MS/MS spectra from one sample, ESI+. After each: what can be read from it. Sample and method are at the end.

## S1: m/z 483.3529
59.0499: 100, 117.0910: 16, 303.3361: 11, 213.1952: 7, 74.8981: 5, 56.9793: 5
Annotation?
[M+H]+ of C24H50O9, probably PPG (8), CC(O)COC(C)COC(C)COC(C)COC(C)COC(C)COC(C)COC(C)CO. Class: Organooxygen compounds. Estimated probability 0.77. It comes off at 4.1 min.
Structure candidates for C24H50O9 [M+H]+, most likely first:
- PPG (8), CC(O)COC(C)COC(C)COC(C)COC(C)COC(C)COC(C)COC(C)CO, p=77%
- CC(O)COC(C)COC(C)COC(C)COCC(C)OCC(C)OCC(C)OCC(C)O, p=16%
- not listed, p=7%
Annotated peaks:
- 117.0910 = C6H13O2+
- 59.0499 = C3H7O+

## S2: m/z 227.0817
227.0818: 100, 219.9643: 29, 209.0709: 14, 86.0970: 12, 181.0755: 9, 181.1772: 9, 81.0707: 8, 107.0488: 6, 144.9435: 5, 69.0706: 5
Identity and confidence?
Best ion formula, uncertain: C13H11N2O2+. It comes off at 4.0 min.

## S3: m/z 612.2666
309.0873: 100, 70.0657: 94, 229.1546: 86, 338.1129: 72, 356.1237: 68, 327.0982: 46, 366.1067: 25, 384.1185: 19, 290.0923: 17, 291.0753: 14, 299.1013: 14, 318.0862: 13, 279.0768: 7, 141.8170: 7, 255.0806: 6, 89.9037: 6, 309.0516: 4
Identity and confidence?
C30H38N5O9+; most likely C30H37N5O9 as [M+H]+. No structure assigned. Estimated probability 0.88. It comes off at 3.9 min.
Annotated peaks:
- 384.1185 = C19H18N3O6+
- 366.1067 = C16H18N2O8+•
- 356.1237 = C18H18N3O5+
- 327.0982 = C17H15N2O5+
- 318.0862 = C15H14N2O6+•
- 309.0873 = C17H13N2O4+
- 309.0516 = C16H9N2O5+
- 291.0753 = C15H9N5O2+•
- 290.0923 = C17H12N3O2+
- 279.0768 = C16H11N2O3+
- 255.0806 = C19H11O+
- 229.1546 = C11H21N2O3+
- 70.0657 = C4H8N+

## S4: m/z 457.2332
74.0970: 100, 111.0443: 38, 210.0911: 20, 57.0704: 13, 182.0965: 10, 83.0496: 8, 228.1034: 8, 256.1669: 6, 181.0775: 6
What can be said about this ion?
Low-mass fragments fit 111.0443 C6H7O2+, 83.0496 C5H7O+, 74.0970 C4H12N+, 57.0704 C4H9+. It comes off at 4.1 min.

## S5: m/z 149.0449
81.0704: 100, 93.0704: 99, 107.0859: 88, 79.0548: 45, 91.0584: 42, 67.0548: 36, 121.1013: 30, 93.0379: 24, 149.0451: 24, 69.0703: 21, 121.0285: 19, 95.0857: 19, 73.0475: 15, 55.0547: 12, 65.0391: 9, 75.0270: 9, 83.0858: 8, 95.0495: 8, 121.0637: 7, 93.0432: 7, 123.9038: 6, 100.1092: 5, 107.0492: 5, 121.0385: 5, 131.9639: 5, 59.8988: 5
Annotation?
Low-mass fragments fit 95.0495 C6H7O+, 79.0548 C6H7+. It comes off at 4.1 min.

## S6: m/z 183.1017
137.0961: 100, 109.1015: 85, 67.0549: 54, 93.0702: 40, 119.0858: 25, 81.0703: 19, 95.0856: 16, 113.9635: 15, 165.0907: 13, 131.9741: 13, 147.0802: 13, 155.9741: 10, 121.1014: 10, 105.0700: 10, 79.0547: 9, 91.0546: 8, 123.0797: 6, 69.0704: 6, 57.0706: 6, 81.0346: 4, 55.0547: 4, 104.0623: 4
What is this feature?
C10H15O3+; most likely C10H14O3 as [M+H]+. No structure assigned. Estimated probability 0.89. It comes off at 4.2 min.
Annotated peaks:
- 165.0907 = C10H13O2+ loss of H2O
- 147.0802 = C10H11O+ loss of 2 H2O
- 137.0961 = C9H13O+ loss of CH2O2
- 123.0797 = C8H11O+ loss of C2H4O2
- 121.1014 = C9H13+ loss of CH2O3
- 119.0858 = C9H11+ loss of CH2O2 + H2O
- 109.1015 = C8H13+ loss of C2H2O3
- 105.0700 = C8H9+ loss of C2H6O3
- 95.0856 = C7H11+ loss of C3H4O3
- 93.0702 = C7H9+ loss of C3H6O3
- 91.0546 = C7H7+ loss of C3H8O3
- 81.0703 = C6H9+
- 81.0346 = C5H5O+
- 79.0547 = C6H7+
- 69.0704 = C5H9+
- 67.0549 = C5H7+
- 57.0706 = C4H9+
- 55.0547 = C4H7+

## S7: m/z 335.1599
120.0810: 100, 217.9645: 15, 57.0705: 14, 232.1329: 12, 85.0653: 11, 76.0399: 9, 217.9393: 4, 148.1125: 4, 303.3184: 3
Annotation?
C17H23N2O5+; most likely C17H22N2O5 as [M+H]+. No structure assigned. Class: Carboxylic acids and derivatives. Estimated probability 0.81. It comes off at 4.2 min.
Annotated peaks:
- 232.1329 = C14H18NO2+
- 120.0810 = C8H10N+
- 85.0653 = C5H9O+
- 76.0399 = C2H6NO2+
- 57.0705 = C4H9+

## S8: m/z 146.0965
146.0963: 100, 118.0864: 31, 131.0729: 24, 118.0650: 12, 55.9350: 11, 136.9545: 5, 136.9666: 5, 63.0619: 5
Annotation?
The ion is C10H12N+. Possibly formed in the source. It comes off at 3.9 min.

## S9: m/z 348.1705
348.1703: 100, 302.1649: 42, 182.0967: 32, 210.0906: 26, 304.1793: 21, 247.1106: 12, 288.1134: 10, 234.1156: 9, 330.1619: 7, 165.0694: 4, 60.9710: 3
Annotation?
C21H22N3O2+; most likely C21H21N3O2 as [M+H]+. No structure assigned. Estimated probability 0.87. It comes off at 4.1 min.
Structure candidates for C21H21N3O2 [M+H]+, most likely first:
- CC(C)C(Nc1cnc(-c2ccccc2)c(-c2ccccc2)n1)C(=O)O (in silico), p=16%
- not listed, p=84%
Annotated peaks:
- 348.1703 = C21H22N3O2+ precursor
- 302.1649 = C20H20N3+ loss of CH2O2
- 288.1134 = C18H14N3O+ loss of C3H8O
- 247.1106 = C16H13N3+•
- 234.1156 = C16H14N2+•
- 182.0967 = C13H12N+
- 165.0694 = C13H9+

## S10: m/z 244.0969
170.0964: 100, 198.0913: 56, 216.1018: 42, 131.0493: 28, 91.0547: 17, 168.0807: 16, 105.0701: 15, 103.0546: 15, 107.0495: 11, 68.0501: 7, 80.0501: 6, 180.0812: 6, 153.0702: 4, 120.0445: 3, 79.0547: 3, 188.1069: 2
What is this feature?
[M+H]+ of C14H13NO3, probably 2-(2-formylpyrrol-1-yl)-3-phenylpropanoic acid, O=Cc1cccn1C(Cc1ccccc1)C(=O)O. Estimated probability 0.71. It comes off at 4.0 min.
Structure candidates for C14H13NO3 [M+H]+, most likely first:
- 2-(2-formylpyrrol-1-yl)-3-phenylpropanoic acid, O=Cc1cccn1C(Cc1ccccc1)C(=O)O, p=71%
- O=C(O)C1=CCC2C(Cc3ccccc3)C(=O)N12, p=4%
- not listed, p=25%
Annotated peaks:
- 216.1018 = C13H14NO2+ loss of CO
- 198.0913 = C13H12NO+ loss of CH2O2
- 180.0812 = C13H10N+ loss of CH2O2 + H2O
- 170.0964 = C12H12N+ loss of C2H2O3
- 168.0807 = C12H10N+ loss of C2H4O3
- 131.0493 = C9H7O+
- 107.0495 = C7H7O+
- 105.0701 = C8H9+
- 103.0546 = C8H7+
- 91.0547 = C7H7+ benzyl/tropylium
- 80.0501 = C5H6N+
- 68.0501 = C4H6N+

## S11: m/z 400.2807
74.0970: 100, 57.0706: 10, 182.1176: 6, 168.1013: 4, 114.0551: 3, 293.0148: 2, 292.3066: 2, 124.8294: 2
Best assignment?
Formula candidates: C20H38N3O5+ 0.58. If right, neutral C20H37N3O5, [M+H]+. Assuming C20H38N3O5+: fragments: 182.1176 C10H16NO2+, 74.0970 C4H12N+, 57.0706 C4H9+. It comes off at 4.0 min.

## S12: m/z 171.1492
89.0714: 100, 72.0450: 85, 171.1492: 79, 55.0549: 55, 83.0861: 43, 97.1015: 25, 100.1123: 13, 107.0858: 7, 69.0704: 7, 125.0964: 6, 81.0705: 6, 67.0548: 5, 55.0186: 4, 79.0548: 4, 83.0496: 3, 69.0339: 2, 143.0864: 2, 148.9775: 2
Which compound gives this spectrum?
C9H19N2O+; most likely C9H18N2O as [M+H]+. No structure assigned. Estimated probability 0.90. It comes off at 4.1 min.
Structure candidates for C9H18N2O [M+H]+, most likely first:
- 3-Cyclohexyl-1,1-dimethylurea, CN(C)C(=O)NC1CCCCC1, p=48%
- not listed, p=52%
Annotated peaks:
- 171.1492 = C9H19N2O+ precursor
- 125.0964 = C8H13O+ loss of CH6N2
- 107.0858 = C8H11+ loss of CH8N2O
- 100.1123 = C6H14N+ loss of C3H5NO
- 97.1015 = C7H13+ loss of C2H6N2O
- 89.0714 = C3H9N2O+ loss of C6H10
- 83.0861 = C6H11+ loss of C3H8N2O
- 81.0705 = C6H9+ loss of C3H10N2O
- 72.0450 = C3H6NO+ loss of C6H13N
- 69.0704 = C5H9+
- 67.0548 = C5H7+
- 55.0549 = C4H7+
- 55.0186 = C3H3O+

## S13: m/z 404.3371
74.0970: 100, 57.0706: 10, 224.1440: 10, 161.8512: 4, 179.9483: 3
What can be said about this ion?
Best ion formula, uncertain: C22H46NO5+. Estimated probability 0.85. It comes off at 4.2 min.
Structure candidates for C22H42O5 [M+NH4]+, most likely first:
- hexyl 2-(2-dodecoxy-2-oxoethoxy)acetate, CCCCCCCCCCCCOC(=O)COCC(=O)OCCCCCC, p=9%
- dodecyl 2-[2-(2-methylpentoxy)-2-oxoethoxy]acetate, CCCCCCCCCCCCOC(=O)COCC(=O)OCC(C)CCC, p=6%
- hexadecyl 2,4-dihydroxy-2-methyl-3-oxopentanoate, CCCCCCCCCCCCCCCCOC(=O)C(C)(O)C(=O)C(C)O, p=4%
- (1-hexadecoxy-1-oxopropan-2-yl) 2-hydroxypropanoate, CCCCCCCCCCCCCCCCOC(=O)C(C)OC(=O)C(C)O, p=3%
- not listed, p=78%
Annotated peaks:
- 74.0970 = C4H12N+
- 57.0706 = C4H9+

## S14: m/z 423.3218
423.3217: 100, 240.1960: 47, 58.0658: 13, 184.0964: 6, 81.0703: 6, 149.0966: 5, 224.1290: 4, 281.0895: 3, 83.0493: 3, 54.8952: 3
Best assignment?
C24H43N2O4+; most likely C24H42N2O4 as [M+H]+. No structure assigned. Class: Carboxylic acids and derivatives. Estimated probability 0.88. It comes off at 4.1 min.
Structure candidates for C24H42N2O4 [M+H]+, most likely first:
- CC1(C)CC2(CC(C)(C)N1)OC1(CCCCCCCCCCC1)N(CC(=O)O)C2=O (in silico), p=15%
- not listed, p=85%
Annotated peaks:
- 423.3217 = C24H43N2O4+ precursor
- 240.1960 = C14H26NO2+
- 224.1290 = C12H18NO3+
- 184.0964 = C9H14NO3+
- 149.0966 = C10H13O+
- 83.0493 = C5H7O+
- 81.0703 = C6H9+
- 58.0658 = C3H8N+

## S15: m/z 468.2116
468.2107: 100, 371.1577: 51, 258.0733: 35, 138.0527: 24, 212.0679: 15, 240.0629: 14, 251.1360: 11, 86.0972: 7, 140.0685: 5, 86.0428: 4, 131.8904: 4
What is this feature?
C23H31N3NaO6+; most likely C23H31N3O6 as [M+Na]+. No structure assigned. Another ion of the same compound would help confirm this. Estimated probability 0.78. It comes off at 4.0 min.
Annotated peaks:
- 468.2107 = C23H31N3NaO6+ precursor
- 371.1577 = C18H24N2NaO5+ loss of C5H7NO
- 140.0685 = C5H11NNaO2+
- 138.0527 = C5H9NNaO2+
- 86.0972 = C5H12N+

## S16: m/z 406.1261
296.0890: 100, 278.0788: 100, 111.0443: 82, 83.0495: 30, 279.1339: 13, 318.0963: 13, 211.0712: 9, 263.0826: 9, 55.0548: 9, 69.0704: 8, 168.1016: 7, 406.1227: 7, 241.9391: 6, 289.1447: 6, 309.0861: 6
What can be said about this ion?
Best ion formula, uncertain: C21H21NNaO6+. Estimated probability 0.51. It comes off at 4.1 min.
Annotated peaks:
- 406.1227 = C21H21NNaO6+ precursor
- 318.0963 = C14H17NNaO6+ loss of C7H4
- 296.0890 = C15H15NNaO4+
- 278.0788 = C15H13NNaO3+
- 168.1016 = C9H14NO2+
- 111.0443 = C6H7O2+
- 83.0495 = C5H7O+
- 69.0704 = C5H9+
- 55.0548 = C4H7+

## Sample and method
The study covers: Botrytis cinerea, Bacillus subtilis
MS platform: Q Exactive HF
Run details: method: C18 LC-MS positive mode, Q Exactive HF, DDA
Data set: Botrytis-Bacillus - Interaction
